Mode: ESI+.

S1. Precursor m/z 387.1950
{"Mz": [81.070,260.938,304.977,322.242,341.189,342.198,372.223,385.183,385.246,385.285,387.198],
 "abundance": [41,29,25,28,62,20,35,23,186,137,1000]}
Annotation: Precursor loses CH2O2 to 341.189. Small ions: 81.070 C6H9+. No formula scored well. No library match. It comes off at 10.0 min.

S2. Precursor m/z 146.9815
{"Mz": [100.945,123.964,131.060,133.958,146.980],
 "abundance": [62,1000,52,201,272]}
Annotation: Reads as inorganic or metal-containing ion. It comes off at 10.5 min.

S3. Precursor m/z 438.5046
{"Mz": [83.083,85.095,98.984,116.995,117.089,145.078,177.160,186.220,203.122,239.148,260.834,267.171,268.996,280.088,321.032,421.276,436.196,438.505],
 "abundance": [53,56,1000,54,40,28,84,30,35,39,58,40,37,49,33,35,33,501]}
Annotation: Reads as inorganic or metal-containing ion. It comes off at 10.1 min.

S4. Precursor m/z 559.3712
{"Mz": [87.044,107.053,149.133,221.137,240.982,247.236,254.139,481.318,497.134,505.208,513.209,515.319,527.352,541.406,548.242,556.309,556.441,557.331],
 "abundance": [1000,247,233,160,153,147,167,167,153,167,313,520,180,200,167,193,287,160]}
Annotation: Small ions: 149.133 C11H17+, 87.044 C4H7O2+. No formula scored well. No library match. It comes off at 10.3 min.

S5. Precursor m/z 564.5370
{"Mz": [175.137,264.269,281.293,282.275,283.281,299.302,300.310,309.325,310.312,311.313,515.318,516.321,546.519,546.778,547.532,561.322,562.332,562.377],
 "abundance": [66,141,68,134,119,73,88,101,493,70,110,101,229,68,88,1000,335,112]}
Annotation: The ion is C36H70NO3+. This scan alone may not settle the call. Some main peaks are unassigned, so the spectrum may be mixed. It comes off at 9.9 min.

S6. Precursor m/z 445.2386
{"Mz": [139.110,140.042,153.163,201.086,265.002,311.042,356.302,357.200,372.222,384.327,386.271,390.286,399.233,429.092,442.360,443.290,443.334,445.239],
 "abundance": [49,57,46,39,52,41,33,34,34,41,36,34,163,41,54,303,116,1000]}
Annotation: Precursor loses CH2O2 to 399.233. Small ions: 153.163 C11H21+. No formula scored well. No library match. It comes off at 10.0 min.

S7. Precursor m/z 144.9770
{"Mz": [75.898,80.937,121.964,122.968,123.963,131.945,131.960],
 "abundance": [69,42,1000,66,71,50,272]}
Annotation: Reads as inorganic or metal-containing ion. It comes off at 9.9 min.

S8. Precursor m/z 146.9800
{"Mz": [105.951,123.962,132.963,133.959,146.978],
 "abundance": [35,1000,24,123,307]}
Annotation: Reads as inorganic or metal-containing ion. It comes off at 10.3 min.

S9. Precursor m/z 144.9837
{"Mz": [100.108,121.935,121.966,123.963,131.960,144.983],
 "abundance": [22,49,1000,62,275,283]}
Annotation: Best ion formula, uncertain: C5H2N2NaS+. This scan alone may not settle the call. Some main peaks are unassigned, so the spectrum may be mixed. It comes off at 10.5 min.

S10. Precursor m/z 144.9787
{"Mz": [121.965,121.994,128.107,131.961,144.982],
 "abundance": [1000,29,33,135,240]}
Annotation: Reads as inorganic or metal-containing ion. This scan alone may not settle the call. It comes off at 10.2 min.

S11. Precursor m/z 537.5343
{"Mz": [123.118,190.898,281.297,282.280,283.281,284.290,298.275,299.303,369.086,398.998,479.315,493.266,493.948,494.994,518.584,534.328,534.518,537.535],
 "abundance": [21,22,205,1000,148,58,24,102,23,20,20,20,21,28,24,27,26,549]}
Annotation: The ion is C34H69N2O2+. This scan alone may not settle the call. It comes off at 10.4 min.

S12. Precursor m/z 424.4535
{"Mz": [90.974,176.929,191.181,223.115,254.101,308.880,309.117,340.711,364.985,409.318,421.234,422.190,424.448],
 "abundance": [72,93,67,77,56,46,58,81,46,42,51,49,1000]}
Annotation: Best ion formula, uncertain: C28H58NO+. This scan alone may not settle the call. It comes off at 9.9 min.

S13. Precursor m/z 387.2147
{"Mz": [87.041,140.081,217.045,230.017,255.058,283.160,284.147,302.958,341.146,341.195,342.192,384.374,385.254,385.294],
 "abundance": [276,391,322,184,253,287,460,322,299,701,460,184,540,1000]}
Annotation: Precursor loses CH3NO to 342.192. Small ions: 140.081 C6H10N3O+. No formula scored well. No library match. It comes off at 10.5 min.

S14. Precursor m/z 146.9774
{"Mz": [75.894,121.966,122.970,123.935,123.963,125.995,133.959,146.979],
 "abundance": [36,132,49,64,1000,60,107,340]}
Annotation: Reads as inorganic or metal-containing ion. It comes off at 10.5 min.

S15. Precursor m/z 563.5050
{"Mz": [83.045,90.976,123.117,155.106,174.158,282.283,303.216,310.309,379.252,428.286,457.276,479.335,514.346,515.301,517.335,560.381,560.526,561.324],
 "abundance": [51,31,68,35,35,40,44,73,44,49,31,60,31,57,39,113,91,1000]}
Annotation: The ion is C36H67O4+. This scan alone may not settle the call. Some main peaks are unassigned, so the spectrum may be mixed. It comes off at 10.3 min.

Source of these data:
Sample origin: Homo sapiens
Mass spectrometer: maXis
Study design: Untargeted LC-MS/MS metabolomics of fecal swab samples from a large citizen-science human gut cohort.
Material: feces
Clinical group: healthy
Extract: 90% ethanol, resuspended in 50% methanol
Dataset: AmericanGut3K dataset
